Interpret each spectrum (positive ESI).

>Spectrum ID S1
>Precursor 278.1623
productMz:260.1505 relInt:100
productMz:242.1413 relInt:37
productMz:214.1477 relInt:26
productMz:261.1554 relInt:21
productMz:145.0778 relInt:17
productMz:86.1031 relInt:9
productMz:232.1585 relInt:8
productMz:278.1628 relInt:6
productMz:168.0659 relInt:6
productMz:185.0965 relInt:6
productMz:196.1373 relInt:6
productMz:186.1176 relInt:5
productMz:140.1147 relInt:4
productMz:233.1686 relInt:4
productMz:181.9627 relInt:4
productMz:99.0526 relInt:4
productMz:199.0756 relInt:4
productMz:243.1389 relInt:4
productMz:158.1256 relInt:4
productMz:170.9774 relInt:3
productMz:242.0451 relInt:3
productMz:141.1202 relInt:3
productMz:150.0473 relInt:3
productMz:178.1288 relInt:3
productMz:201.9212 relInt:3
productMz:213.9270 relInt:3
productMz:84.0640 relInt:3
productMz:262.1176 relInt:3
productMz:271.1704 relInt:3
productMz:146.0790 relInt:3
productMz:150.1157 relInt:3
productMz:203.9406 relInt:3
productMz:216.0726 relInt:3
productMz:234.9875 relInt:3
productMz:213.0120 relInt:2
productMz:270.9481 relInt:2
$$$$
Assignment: Ion formula probably C12H24NO6+. A better scan would help confirm this. It comes off at 32 s.

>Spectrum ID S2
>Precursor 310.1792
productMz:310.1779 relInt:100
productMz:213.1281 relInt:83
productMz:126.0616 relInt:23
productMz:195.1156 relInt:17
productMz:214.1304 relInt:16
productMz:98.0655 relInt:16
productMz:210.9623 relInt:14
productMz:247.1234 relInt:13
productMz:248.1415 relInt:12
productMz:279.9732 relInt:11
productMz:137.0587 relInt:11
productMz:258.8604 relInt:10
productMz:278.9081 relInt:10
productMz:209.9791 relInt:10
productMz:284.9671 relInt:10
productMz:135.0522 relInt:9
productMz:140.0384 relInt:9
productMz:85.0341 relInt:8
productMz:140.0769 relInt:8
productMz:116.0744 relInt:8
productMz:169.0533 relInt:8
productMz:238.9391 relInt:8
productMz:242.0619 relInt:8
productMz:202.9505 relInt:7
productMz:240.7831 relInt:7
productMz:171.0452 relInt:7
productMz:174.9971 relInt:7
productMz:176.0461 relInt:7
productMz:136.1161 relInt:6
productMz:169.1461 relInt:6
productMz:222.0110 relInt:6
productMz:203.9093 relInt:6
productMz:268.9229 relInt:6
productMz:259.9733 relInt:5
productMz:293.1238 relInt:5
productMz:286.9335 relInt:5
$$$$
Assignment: Ion formula probably C20H24NO2+. It comes off at 33 s.

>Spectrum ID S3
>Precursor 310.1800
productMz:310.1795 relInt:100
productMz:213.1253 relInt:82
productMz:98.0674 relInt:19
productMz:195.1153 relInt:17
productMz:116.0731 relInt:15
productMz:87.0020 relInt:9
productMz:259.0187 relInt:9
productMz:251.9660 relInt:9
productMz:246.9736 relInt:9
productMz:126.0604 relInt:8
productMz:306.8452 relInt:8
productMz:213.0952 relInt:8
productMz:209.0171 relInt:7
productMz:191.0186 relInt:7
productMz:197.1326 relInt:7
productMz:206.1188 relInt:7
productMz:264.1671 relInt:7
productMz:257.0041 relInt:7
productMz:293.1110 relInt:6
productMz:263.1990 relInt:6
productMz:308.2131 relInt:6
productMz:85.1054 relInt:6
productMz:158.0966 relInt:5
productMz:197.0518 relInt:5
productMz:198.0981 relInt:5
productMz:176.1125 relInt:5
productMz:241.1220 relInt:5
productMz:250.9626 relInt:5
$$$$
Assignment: Ion formula probably C20H24NO2+. It comes off at 34 s.

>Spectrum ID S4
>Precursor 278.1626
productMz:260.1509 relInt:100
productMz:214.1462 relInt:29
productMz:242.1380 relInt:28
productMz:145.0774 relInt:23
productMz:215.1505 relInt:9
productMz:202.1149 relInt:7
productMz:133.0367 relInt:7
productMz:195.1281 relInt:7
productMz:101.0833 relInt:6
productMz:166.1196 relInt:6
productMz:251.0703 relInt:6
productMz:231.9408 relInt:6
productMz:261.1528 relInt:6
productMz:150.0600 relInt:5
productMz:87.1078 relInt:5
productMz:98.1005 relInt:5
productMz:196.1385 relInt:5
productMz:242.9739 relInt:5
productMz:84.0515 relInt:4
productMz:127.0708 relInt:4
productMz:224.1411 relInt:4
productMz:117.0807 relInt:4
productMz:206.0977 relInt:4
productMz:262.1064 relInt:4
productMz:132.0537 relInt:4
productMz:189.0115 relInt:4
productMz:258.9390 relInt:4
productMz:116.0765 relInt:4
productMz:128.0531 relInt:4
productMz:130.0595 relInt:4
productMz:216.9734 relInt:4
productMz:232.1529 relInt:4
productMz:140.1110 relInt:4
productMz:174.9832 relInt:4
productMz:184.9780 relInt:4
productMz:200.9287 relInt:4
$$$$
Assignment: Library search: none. No formula scored well. Neutral losses: H2O to 260.1509, CH2O2 + H2O to 214.1462. It comes off at 34 s.

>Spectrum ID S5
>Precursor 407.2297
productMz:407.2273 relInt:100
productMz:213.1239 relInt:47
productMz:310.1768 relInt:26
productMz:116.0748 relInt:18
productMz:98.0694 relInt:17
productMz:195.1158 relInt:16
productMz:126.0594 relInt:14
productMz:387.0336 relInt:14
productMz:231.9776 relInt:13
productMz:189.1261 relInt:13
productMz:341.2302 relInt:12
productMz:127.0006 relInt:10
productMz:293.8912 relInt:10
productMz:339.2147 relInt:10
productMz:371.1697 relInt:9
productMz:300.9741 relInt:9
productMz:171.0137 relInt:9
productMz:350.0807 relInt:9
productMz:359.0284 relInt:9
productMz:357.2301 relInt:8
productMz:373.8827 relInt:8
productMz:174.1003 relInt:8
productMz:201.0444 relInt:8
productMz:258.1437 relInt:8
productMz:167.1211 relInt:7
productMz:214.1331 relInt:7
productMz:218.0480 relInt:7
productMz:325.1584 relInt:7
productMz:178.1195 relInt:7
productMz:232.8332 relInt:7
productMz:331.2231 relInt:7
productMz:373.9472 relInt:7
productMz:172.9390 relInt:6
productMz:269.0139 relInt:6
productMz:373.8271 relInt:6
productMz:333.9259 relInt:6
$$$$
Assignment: Ion formula probably C20H31N4O5+. It comes off at 34 s.

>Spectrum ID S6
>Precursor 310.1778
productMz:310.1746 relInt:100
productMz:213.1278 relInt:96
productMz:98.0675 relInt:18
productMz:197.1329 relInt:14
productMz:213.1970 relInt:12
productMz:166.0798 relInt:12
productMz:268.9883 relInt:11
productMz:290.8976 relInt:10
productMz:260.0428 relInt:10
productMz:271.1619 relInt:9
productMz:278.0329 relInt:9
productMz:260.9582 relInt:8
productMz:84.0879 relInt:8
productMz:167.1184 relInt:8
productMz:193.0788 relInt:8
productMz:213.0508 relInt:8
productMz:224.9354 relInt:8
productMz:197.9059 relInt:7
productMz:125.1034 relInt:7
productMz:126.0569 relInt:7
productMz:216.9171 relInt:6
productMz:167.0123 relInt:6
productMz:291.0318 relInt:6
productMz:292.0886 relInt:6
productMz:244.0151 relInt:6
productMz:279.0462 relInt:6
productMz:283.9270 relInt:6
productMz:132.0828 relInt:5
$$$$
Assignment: C15H24N3O4+; most likely C15H23N3O4 as [M+H]+. No structure assigned. A better scan would help confirm this. Confidence 0.74. It comes off at 35 s.
Ranked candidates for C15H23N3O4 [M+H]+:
- Pro-Pro-Pro, O=C(O)C1CCCN1C(=O)C1CCCN1C(=O)C1CCCN1 0.16
- something else 0.84
Fragment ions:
- 310.1746 = C15H24N3O4+ (precursor)
- 167.1184 = C9H15N2O+

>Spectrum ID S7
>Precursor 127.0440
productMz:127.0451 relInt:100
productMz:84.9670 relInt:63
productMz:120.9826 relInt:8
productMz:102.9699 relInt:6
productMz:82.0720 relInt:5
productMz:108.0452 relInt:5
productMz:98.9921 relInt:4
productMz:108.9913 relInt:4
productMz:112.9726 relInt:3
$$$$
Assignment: Likely inorganic or metal-containing ion. Confidence 0.80. It comes off at 38 s.

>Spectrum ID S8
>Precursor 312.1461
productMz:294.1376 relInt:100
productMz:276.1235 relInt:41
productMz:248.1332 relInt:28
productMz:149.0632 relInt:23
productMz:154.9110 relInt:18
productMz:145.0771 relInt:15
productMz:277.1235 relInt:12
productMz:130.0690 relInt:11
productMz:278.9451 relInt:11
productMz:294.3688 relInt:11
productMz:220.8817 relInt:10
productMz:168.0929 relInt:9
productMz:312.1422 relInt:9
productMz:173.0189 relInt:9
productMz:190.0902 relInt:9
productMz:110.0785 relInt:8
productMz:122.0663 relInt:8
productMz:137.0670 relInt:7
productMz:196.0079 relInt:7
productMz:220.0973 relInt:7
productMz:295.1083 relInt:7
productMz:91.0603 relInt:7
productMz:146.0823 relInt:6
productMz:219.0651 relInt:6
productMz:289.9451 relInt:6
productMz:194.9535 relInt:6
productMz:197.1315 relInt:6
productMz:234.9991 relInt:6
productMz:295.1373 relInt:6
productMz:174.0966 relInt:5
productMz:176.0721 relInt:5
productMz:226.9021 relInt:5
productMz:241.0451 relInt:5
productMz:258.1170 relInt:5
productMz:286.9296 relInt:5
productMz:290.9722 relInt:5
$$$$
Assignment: The ion is C15H22NO6+. A better scan would help confirm this. It comes off at 50 s.

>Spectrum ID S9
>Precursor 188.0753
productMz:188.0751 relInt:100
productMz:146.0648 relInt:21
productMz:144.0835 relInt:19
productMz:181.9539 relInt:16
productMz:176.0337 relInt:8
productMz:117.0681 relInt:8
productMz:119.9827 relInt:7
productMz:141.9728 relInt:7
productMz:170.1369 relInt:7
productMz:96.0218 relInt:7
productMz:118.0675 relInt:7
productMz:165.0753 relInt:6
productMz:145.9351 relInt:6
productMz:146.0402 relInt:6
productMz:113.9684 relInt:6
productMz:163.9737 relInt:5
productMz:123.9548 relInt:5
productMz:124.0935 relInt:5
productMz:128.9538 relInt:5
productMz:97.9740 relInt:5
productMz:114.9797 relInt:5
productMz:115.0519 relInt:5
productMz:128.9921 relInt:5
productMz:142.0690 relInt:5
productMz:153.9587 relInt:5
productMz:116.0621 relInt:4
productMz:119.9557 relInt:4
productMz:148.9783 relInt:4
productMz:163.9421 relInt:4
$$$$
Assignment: Ion formula probably C8H14NO2S+. A better scan would help confirm this. It comes off at 52 s.

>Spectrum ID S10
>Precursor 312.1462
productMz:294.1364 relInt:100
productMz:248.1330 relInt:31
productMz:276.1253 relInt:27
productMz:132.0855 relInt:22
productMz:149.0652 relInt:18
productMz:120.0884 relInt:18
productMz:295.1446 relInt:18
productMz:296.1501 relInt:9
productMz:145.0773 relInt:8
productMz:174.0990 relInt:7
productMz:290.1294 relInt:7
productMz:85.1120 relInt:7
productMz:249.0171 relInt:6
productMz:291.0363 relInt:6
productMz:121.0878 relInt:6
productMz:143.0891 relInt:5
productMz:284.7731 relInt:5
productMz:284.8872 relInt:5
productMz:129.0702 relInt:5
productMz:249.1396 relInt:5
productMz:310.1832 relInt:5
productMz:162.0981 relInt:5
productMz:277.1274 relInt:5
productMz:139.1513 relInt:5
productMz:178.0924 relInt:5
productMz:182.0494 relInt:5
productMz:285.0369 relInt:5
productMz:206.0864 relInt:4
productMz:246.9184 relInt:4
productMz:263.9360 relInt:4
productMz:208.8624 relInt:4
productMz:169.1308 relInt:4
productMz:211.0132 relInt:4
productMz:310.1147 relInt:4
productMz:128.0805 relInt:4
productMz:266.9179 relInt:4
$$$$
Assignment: The ion is C15H22NO6+. A better scan would help confirm this. It comes off at 53 s.

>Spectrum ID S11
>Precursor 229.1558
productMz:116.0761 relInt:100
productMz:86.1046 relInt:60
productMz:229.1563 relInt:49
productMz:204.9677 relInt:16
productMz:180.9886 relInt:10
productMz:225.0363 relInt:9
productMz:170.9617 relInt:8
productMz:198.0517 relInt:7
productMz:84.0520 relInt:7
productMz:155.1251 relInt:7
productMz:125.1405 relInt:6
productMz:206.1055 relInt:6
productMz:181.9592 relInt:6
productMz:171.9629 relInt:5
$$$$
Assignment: Ion formula probably C11H21N2O3+. A better scan would help confirm this. Some main peaks are unassigned, so the spectrum may be mixed. It comes off at 54 s.

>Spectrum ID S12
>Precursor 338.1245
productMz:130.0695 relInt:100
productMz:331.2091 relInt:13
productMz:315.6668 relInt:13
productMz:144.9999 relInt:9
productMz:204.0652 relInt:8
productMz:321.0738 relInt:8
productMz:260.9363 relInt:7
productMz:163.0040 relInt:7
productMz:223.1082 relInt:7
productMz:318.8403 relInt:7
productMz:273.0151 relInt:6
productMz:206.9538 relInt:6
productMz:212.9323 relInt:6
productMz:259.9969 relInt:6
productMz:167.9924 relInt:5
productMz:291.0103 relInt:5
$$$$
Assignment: The ion is C16H20NO7+. A better scan would help confirm this. It comes off at 66 s.

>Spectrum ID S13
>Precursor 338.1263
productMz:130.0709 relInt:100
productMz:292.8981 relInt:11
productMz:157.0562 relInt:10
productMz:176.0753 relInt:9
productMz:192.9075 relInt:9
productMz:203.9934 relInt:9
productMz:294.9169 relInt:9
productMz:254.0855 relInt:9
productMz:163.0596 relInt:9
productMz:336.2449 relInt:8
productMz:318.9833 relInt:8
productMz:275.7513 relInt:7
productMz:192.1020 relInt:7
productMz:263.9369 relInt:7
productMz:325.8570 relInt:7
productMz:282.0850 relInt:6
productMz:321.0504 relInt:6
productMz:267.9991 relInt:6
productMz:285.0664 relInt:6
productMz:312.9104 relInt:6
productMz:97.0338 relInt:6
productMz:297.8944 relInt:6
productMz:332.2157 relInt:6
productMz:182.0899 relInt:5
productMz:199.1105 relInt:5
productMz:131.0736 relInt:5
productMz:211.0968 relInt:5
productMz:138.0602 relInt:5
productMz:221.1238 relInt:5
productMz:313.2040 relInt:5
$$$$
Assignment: Ion formula probably C16H20NO7+. A better scan would help confirm this. It comes off at 67 s.

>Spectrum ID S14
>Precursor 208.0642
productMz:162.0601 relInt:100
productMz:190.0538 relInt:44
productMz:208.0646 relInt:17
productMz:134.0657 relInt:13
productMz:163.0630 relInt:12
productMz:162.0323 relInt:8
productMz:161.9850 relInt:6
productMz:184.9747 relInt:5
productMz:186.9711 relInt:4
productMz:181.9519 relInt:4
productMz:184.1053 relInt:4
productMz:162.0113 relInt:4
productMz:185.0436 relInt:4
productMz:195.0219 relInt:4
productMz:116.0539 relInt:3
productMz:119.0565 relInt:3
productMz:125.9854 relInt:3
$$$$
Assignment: Ion formula probably C7H14NO4S+. A better scan would help confirm this. It comes off at 89 s.

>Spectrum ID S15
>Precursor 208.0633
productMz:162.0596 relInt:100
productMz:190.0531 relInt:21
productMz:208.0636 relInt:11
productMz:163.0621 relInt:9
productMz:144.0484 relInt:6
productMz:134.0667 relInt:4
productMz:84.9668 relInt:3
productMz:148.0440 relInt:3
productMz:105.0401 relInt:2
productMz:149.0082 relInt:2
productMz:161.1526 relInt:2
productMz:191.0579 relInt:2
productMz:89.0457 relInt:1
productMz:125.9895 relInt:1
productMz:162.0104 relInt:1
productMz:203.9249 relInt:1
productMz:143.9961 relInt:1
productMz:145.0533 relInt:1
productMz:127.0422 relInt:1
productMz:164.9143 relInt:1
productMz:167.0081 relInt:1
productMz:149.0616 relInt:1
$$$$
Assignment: C7H14NO4S+; most likely C7H13NO4S as [M+H]+. No structure assigned. A better scan would help confirm this. Confidence 0.74. It comes off at 97 s.
Fragment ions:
- 208.0636 = C7H14NO4S+ (precursor)
- 190.0531 = C7H12NO3S+
- 162.0596 = C6H12NO2S+
- 144.0484 = C6H10NOS+

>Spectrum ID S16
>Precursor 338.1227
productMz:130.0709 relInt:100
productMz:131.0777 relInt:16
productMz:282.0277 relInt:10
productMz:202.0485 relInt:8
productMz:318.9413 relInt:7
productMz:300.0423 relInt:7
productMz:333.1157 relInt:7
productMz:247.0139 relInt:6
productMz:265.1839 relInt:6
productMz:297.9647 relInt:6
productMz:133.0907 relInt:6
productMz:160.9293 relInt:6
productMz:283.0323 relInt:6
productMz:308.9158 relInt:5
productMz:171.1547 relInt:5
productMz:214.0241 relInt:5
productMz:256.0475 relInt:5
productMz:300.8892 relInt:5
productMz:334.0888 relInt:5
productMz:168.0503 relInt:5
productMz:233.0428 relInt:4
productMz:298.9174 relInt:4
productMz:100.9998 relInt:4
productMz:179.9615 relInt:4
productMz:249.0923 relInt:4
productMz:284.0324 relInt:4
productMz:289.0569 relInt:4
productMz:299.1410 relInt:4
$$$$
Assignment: Ion formula probably C16H20NO7+. A better scan would help confirm this. It comes off at 98 s.

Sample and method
Species: Homo sapiens
Acquired on: impact
Sample metadata: method: C18 reverse phase, ESI positive, Maxis Impact HD; clinical group: healthy; time: day 2; extract: ethanol-water (9:1); material: feces
Title: Malawi Legume Study
Keywords: Stool, metabolomics
MassIVE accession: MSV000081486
